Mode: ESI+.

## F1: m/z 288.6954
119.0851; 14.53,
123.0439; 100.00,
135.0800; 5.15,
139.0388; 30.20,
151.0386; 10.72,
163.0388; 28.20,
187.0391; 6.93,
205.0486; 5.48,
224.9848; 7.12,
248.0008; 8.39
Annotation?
Unknown. Retention 7.6 min.

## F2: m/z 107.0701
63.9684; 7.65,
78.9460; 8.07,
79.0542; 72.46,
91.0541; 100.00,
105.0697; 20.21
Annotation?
Likely formula C4H10O3 ([M+H]+, ion C4H11O3+). Some main peaks are unassigned, so the spectrum may be mixed. Retention 7.6 min.

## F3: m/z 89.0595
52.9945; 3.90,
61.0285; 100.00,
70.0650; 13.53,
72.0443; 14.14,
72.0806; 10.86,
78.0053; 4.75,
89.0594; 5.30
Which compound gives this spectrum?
Neutral losses: C2H4 to 61.0285. Low-mass fragments fit 61.0285 C2H5O2+. Retention 7.6 min.

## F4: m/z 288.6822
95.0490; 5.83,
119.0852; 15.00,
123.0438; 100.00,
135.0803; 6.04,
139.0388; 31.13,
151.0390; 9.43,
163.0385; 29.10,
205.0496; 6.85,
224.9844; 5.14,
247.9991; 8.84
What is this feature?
Unassigned. Retention 7.6 min.

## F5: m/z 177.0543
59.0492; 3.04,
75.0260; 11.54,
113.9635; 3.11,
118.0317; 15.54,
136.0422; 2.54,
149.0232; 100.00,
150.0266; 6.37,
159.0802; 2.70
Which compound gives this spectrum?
Neutral losses: C2H4 to 149.0232. Likely Monoethyl phthalate, CCOC(=O)c1ccccc1C(=O)O or a close isomer (C10H10O4, [M+H-H2O]+). (p = 0.89). Retention 7.6 min.
Possible structures for C10H10O4 [M+H-H2O]+ (probability): Monoethyl phthalate, CCOC(=O)c1ccccc1C(=O)O (0.37) | something else (0.63)

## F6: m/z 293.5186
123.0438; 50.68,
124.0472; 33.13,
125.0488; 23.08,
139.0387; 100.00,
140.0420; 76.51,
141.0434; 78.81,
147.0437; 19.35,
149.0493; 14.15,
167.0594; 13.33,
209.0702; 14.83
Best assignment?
Unassigned. Retention 7.6 min.

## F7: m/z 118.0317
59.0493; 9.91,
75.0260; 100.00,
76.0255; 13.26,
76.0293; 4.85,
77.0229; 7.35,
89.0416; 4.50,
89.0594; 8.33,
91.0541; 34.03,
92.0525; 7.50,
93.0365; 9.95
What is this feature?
Likely aluminium adduct ion: AlC2H7N2O2+. (p = 0.63). Retention 7.6 min.

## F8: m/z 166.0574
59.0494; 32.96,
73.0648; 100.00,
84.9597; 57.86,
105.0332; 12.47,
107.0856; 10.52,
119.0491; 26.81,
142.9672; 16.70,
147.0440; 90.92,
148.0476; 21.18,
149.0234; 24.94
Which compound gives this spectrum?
Tentative composition C9H9O3+. What was isolated is the M+1 isotope of that ion. Retention 7.6 min.

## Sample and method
Organisms in the study include: Aspergillaceae sp., Meruliaceae sp.
Instrument: Q Exactive Plus
Study design: Thirty wood species were naturally inoculated, wetted and held at high humidity to study microbial growth. Ethanol swab extracts of the microbial growth (SE) and methanol/water extracts of unwetted wood shavings (WS) were analysed by LC-MS/MS to relate wood chemistry to microbial growth.
Material: unwetted wood shavings
Extract: 50/50 methanol/water
Data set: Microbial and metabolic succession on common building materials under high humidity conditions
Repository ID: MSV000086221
